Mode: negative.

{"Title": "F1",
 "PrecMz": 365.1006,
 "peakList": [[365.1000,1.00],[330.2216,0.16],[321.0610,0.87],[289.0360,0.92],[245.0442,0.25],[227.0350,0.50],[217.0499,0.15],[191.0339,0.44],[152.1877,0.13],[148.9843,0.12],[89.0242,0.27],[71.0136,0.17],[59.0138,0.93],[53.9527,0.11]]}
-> By mass alone: 89.0242 C3H5O3-, 71.0136 C3H3O2-, 59.0138 C2H3O2-. No confident formula. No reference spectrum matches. Collision energy 27.5.

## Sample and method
Organism listed for the study: Taxus wallichiana var. chinensis
Acquired on: Q Exactive
Title: Reference metabolome of Taxus wallichiana var. chinensis, several tissues, redundant spectra removed
